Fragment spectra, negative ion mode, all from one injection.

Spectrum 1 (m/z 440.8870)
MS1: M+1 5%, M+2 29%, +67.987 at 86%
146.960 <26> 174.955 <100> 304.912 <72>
Likely inorganic or metal-containing ion. A better scan would help confirm this. Eluted at 636 s. Collision energy 35.

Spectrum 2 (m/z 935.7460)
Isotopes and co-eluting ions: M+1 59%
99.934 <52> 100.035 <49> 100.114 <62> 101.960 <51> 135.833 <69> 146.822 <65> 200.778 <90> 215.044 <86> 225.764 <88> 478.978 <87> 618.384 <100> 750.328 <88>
Best ion formula, uncertain: C56H103O10-. Another ion of the same compound would help confirm this. Much of the strong signal is not assigned to this ion. Eluted at 637 s. Collision energy 35.

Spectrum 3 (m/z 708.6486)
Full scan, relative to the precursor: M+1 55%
90.961 <5> 92.874 <5> 112.986 <7> 203.946 <5> 236.269 <5> 278.258 <5> 352.337 <6> 392.391 <8> [C26H50NO-] 393.395 <14> 406.766 <5> 604.040 <6> 631.785 <6> 659.515 <6> 663.652 <100>
Tentatively the lipid Cer 43:1;O2 (C43H85NO3, [M+HCOO]-). A better scan would help confirm this. Eluted at 637 s. Collision energy 35.

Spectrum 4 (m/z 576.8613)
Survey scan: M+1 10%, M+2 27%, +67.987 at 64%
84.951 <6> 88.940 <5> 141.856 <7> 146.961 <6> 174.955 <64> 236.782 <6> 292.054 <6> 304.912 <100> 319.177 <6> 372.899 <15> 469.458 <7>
Likely inorganic or metal-containing ion. Eluted at 637 s. Collision energy 35.

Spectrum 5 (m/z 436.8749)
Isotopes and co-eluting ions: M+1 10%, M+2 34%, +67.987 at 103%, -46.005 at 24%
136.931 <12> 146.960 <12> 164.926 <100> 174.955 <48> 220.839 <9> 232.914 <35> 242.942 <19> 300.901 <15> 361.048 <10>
Likely inorganic or metal-containing ion. Eluted at 638 s. Collision energy 35.

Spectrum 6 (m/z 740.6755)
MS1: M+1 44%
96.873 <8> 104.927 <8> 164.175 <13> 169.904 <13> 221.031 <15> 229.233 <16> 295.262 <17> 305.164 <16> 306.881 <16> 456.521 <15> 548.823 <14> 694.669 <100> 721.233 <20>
Best ion formula, uncertain: C45H90NO6-. Eluted at 639 s. Collision energy 35.

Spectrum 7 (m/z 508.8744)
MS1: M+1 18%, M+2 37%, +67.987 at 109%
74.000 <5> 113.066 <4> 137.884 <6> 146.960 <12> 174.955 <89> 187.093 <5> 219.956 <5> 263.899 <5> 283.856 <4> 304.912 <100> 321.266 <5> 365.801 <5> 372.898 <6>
Likely inorganic or metal-containing ion. Eluted at 639 s. Collision energy 35.

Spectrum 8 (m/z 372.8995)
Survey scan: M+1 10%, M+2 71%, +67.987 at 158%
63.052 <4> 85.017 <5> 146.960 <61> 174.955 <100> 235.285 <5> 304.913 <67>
Likely inorganic or metal-containing ion. Eluted at 639 s. Collision energy 35.

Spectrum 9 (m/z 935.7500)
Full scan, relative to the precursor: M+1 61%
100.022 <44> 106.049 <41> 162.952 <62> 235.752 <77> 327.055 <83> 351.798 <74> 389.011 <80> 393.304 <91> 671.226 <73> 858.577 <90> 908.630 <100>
Best ion formula, uncertain: C56H103O10-. Another ion of the same compound would help confirm this. Much of the strong signal is not assigned to this ion. Eluted at 640 s. Collision energy 35.

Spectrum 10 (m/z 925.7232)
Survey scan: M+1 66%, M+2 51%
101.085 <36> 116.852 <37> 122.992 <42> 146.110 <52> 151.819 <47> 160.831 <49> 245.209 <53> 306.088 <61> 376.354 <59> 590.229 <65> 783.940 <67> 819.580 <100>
Best ion formula, uncertain: C55H102ClO8-. Another ion of the same compound would help confirm this. Much of the strong signal is not assigned to this ion. Eluted at 641 s. Collision energy 35.

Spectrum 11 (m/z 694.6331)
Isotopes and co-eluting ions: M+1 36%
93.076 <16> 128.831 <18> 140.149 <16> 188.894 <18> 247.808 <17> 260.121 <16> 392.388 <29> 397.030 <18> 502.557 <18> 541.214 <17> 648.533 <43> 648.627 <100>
Best ion formula, uncertain: C43H84NO5-. Much of the strong signal is not assigned to this ion. Eluted at 641 s. Collision energy 35.

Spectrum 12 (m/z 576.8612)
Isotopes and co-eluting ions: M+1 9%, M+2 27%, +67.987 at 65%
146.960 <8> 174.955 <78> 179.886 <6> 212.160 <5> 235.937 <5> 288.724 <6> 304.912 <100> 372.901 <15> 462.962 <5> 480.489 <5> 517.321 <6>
Likely inorganic or metal-containing ion. Eluted at 641 s. Collision energy 35.

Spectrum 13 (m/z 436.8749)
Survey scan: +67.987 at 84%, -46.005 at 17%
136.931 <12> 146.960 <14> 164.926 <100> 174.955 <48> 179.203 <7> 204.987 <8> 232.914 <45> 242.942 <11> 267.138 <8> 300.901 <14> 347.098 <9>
Likely inorganic or metal-containing ion. Eluted at 642 s. Collision energy 35.

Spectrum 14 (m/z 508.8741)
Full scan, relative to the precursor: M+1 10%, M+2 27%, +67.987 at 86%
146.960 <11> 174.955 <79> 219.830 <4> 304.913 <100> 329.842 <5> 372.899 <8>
Likely inorganic or metal-containing ion. Eluted at 642 s. Collision energy 35.

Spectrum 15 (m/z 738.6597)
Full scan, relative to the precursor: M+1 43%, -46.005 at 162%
104.027 <9> 121.968 <8> 155.174 <11> 212.229 <12> 260.193 <14> 452.397 <14> 584.060 <17> 692.654 <100> [C44H86NO4-]
Best ion formula, uncertain: C45H88NO6-. Eluted at 642 s. Collision energy 35.

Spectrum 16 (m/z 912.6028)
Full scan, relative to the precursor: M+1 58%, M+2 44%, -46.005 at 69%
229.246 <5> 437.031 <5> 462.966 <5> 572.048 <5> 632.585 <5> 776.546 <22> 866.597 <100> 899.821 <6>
Best ion formula, uncertain: C49H87NO12P-. Another ion of the same compound would help confirm this. Eluted at 642 s. Collision energy 35.

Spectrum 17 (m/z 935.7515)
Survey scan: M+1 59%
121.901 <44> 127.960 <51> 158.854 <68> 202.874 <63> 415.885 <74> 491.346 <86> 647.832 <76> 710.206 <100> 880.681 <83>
Best ion formula, uncertain: C56H103O10-. Another ion of the same compound would help confirm this. Much of the strong signal is not assigned to this ion. Eluted at 643 s. Collision energy 35.

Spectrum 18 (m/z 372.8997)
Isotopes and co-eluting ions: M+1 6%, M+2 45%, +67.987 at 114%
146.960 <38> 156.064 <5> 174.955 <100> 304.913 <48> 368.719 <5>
Likely inorganic or metal-containing ion. Eluted at 643 s. Collision energy 35.

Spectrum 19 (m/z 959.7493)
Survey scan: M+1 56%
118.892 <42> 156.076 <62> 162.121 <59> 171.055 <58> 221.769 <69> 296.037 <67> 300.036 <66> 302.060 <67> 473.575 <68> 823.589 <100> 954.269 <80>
Best ion formula, uncertain: C56H102F3O8-. Another ion of the same compound would help confirm this. Much of the strong signal is not assigned to this ion. Eluted at 643 s. Collision energy 35.

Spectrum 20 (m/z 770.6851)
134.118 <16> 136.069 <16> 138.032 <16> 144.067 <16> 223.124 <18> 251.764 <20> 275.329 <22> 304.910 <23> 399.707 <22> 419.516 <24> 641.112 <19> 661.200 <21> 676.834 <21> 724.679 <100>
Best ion formula, uncertain: C46H92NO7-. A better scan would help confirm this. Much of the strong signal is not assigned to this ion. The spectrum may be mixed. Eluted at 644 s. Collision energy 35.

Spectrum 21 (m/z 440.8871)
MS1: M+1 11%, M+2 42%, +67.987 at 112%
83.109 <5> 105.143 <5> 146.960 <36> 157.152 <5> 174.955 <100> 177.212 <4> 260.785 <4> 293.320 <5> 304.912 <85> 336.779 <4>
Likely inorganic or metal-containing ion. A better scan would help confirm this. Eluted at 644 s. Collision energy 35.

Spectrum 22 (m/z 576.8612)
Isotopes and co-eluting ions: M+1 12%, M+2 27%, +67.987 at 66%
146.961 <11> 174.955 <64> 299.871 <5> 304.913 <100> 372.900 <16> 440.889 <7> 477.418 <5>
Likely inorganic or metal-containing ion. Eluted at 644 s. Collision energy 35.

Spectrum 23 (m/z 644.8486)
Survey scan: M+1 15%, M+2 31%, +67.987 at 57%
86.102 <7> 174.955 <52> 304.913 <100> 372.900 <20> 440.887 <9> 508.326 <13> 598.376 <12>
Likely inorganic or metal-containing ion. Eluted at 645 s. Collision energy 35.

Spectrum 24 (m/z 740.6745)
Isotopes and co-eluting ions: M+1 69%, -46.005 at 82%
87.032 <31> 97.939 <37> 129.079 <53> 132.996 <48> 139.185 <61> 156.058 <62> 404.428 <71> [C28H54N-] 506.662 <80> 600.305 <72> 694.670 <100> [C44H88NO4-]
Best ion formula, uncertain: C45H90NO6-. Eluted at 645 s. Collision energy 35.

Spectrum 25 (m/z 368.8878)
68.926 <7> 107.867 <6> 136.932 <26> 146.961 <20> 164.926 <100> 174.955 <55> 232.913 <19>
Likely inorganic or metal-containing ion. The spectrum may be mixed. Eluted at 645 s. Collision energy 35.

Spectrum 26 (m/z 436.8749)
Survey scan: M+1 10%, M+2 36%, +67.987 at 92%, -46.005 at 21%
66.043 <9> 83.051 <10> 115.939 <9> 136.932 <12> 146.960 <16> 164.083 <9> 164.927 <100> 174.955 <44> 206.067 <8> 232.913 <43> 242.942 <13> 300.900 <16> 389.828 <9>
Likely inorganic or metal-containing ion. Eluted at 645 s. Collision energy 35.

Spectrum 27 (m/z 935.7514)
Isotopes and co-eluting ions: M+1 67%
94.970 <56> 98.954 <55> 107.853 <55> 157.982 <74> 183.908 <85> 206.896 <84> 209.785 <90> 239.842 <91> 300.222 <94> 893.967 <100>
Best ion formula, uncertain: C56H103O10-. Another ion of the same compound would help confirm this. Much of the strong signal is not assigned to this ion. Eluted at 646 s. Collision energy 35.

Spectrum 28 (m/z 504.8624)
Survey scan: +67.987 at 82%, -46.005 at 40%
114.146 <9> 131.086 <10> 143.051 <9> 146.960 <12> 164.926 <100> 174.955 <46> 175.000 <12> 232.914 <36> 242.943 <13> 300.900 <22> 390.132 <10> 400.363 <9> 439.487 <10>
Likely inorganic or metal-containing ion. Eluted at 646 s. Collision energy 35.

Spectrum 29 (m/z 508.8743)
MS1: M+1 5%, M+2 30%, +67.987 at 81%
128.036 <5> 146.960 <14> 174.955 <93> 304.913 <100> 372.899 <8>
Likely inorganic or metal-containing ion. Eluted at 646 s. Collision energy 35.

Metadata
Sample origin: Homo sapiens
Acquired on: Obitrap ID-X Tribrid
Material: tibial bone
Clinical group: deceased body donor
Method: HILIC, negative ESI, metabolomics
Time: 2-10 days (fresh, pre-placement)
Decomposition stage: Fresh
Study: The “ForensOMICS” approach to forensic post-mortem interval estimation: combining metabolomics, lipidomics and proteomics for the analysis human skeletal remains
